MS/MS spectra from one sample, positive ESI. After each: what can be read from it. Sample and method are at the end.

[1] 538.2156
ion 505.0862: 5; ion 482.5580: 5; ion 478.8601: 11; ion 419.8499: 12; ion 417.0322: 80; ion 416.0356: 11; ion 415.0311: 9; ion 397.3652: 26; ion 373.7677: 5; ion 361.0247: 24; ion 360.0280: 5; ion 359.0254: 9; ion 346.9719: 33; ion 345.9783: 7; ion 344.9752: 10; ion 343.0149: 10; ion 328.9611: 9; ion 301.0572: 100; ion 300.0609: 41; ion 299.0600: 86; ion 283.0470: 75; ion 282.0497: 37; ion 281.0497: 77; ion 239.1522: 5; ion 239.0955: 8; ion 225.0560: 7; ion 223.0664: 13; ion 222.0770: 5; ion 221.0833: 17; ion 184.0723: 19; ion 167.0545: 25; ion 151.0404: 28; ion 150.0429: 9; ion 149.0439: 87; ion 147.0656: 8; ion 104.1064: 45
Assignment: Low-mass fragments fit 149.0439 C5H9O5+, 104.1064 C5H14NO+. Often a marker: 104.1064 (choline); isomers are possible. It comes off at 32.6 min.

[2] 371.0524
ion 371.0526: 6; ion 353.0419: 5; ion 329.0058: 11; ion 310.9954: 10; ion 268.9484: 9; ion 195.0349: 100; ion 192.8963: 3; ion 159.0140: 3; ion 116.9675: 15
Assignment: Likely metal adduct ion. It comes off at 33.4 min.

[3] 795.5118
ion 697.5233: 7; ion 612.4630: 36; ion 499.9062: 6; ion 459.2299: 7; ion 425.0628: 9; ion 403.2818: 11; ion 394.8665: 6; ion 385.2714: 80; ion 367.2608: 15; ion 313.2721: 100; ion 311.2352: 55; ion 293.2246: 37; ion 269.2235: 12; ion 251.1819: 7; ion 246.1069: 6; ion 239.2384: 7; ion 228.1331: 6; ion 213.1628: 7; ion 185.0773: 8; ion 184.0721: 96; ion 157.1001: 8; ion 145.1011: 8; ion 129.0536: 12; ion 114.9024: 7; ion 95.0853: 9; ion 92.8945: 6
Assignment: Low-mass fragments fit 157.1001 C12H13+, 145.1011 C11H13+, 95.0853 C7H11+. It comes off at 33.3 min.

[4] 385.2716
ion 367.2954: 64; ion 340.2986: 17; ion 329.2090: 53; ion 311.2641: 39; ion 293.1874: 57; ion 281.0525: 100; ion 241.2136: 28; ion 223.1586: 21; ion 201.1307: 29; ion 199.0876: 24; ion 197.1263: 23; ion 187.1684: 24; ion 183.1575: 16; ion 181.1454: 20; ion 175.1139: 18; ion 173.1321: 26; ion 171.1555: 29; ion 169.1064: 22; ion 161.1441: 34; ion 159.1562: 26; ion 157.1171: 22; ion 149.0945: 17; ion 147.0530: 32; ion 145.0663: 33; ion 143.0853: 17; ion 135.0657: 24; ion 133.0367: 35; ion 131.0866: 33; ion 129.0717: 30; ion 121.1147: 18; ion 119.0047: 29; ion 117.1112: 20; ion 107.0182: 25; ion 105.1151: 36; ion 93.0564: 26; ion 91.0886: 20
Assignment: The ion is C25H37O3+. A better scan would help confirm this. Some main peaks are unassigned, so the spectrum may be mixed. It comes off at 33.3 min.

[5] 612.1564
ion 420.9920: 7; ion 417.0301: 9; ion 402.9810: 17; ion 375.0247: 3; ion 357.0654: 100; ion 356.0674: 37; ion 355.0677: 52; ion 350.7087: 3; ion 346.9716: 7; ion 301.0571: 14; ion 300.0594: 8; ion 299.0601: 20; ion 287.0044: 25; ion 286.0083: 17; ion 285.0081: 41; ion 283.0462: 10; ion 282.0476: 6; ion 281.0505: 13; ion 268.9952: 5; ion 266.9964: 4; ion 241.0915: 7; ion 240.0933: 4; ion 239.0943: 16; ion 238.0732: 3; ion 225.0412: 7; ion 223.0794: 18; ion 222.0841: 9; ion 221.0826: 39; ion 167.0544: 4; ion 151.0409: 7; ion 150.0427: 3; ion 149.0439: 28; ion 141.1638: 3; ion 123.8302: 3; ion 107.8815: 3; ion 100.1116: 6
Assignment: Low-mass fragments fit 149.0439 C5H9O5+, 100.1116 C6H14N+. It comes off at 33.8 min.

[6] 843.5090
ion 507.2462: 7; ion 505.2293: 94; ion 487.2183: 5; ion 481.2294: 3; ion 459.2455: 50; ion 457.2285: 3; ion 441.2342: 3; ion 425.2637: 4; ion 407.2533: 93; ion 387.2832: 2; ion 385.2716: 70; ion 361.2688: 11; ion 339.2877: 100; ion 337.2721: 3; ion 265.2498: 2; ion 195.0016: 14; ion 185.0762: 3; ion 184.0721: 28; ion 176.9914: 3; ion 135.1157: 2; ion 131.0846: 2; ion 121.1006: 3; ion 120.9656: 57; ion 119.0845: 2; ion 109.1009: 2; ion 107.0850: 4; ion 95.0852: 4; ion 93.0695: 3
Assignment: Main product ions: 505.2293 C25H39NaO7P+, 385.2716 C25H37O3+, 339.2877 C21H39O3+. C46H77NaO10P+; most likely C46H77O10P as [M+Na]+. No structure assigned. Likely class: Glycerophospholipids. It comes off at 33.5 min.

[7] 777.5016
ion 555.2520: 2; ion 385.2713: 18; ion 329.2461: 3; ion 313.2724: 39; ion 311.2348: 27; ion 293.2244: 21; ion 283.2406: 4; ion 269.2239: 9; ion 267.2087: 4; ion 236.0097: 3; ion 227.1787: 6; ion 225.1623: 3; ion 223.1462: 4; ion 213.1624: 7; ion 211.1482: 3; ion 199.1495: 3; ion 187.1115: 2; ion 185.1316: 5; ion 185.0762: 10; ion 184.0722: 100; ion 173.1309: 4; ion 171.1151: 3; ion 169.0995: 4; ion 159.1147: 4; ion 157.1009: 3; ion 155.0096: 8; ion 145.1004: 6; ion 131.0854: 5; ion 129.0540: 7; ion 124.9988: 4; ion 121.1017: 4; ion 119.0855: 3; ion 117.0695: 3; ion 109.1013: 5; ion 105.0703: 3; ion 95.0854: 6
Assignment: Low-mass fragments fit 145.1004 C11H13+, 129.0540 C6H9O3+, 95.0854 C7H11+. It comes off at 33.3 min.

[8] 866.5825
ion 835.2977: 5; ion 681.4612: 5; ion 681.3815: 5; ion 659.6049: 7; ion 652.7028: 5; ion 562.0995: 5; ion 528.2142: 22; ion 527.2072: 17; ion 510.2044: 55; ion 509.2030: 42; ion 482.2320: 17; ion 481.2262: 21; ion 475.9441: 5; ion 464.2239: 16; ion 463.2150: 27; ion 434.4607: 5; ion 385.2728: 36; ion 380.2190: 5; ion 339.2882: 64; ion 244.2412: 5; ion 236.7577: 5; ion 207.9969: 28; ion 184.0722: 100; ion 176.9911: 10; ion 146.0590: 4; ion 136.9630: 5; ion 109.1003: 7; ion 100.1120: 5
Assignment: Peaks explained: 339.2882 C21H39O3+, 184.0722 C5H15NO4P+. A weak lead: PS 42:5, C48H84NO10P, [M+H]+. It comes off at 33.6 min.

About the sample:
Sample origin: Mus musculus
Mass spectrometer: LTQ Orbitrap Velos Pro
Run details: time: 7 days; material: lung; method: lipidomics LC-MS/MS positive mode, LTQ Orbitrap Velos Pro
Project: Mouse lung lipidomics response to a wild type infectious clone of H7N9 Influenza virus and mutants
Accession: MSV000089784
